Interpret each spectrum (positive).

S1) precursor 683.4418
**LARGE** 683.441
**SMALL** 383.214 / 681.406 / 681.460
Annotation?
Tentative composition C35H64NaO11+. Another ion of the same compound would help confirm this. Eluted at 1193 s.

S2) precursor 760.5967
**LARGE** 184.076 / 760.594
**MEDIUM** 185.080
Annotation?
A weak lead: PC 34:1, C42H82NO8P, [M+H]+. Eluted at 1199 s.

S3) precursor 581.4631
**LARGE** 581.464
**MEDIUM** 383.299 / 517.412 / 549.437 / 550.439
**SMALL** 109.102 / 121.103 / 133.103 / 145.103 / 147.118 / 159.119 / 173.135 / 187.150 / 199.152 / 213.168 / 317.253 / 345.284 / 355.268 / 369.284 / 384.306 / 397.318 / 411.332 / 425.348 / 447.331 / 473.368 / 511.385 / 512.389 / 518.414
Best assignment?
Neutral losses: CH4O to 549.437. Fragments with one fitting formula: 145.103 C11H13+, 133.103 C10H13+, 121.103 C9H13+. Ranked ion formulas (unconfirmed): C38H61O4+, score 0.41. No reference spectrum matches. Eluted at 1216 s.

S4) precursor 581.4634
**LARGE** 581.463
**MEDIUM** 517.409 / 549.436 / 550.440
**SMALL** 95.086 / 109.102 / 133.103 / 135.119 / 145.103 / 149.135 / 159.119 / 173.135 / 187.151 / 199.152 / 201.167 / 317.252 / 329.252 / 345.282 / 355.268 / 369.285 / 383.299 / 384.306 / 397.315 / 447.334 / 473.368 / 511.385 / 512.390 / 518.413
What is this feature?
Neutral losses: CH4O to 549.436. Fragments with one fitting formula: 149.135 C11H17+, 135.119 C10H15+, 133.103 C10H13+. Ranked ion formulas (unconfirmed): C38H61O4+, score 0.23. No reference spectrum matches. Eluted at 1223 s.

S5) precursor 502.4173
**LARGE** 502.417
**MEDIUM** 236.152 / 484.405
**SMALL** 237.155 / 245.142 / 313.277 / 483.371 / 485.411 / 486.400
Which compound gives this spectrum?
Neutral losses: H2O to 484.405. Ranked ion formulas (unconfirmed): C28H56NO6+, score 0.72. The first would be C28H55NO6 as [M+H]+. Assuming C28H56NO6+: peaks explained: 484.405 C28H54NO5+, 313.277 C19H37O3+, 245.142 C12H21O5+, 236.152 C10H22NO5+. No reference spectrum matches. Eluted at 1276 s.

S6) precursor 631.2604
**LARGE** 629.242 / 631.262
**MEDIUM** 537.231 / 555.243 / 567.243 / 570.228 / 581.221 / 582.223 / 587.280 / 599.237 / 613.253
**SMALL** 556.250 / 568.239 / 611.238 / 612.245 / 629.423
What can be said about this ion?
Neutral losses: H2O to 613.253, CH4O to 599.237, CH2O2 + H2O to 567.243. Ranked ion formulas (unconfirmed): C37H35N4O6+, score 0.18. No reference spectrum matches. Eluted at 1377 s.

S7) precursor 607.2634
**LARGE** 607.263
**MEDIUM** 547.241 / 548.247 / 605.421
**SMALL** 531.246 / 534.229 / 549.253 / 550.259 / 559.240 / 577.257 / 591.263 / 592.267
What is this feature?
Neutral losses: CH2O to 577.257, C2H4O2 to 547.241. No confident formula. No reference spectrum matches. Eluted at 1380 s.

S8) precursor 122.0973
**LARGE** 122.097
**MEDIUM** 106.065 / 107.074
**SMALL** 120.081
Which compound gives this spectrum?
[M+H]+ of C8H11N; a weak lead is N,N-Dimethylaniline, CN(C)c1ccccc1 or something close to it. Class: Pyridines and derivatives. Eluted at 1517 s.
Assigned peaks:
  m/z 106.065 C7H8N+ (CH4 lost)
  m/z 122.097 C8H12N+ (precursor)
Chance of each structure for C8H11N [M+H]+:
  N,N-Dimethylaniline, CN(C)c1ccccc1 0.38
  2,4,6-Trimethylpyridine, Cc1cc(C)nc(C)c1 0.05
  none of these 0.57

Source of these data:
Species: Desmonostoc sp.
Instrument: impact
Fraction: BA6
Strain: Cc2 (strain 142)
Project: Fractionation of strain 142 and 5
MassIVE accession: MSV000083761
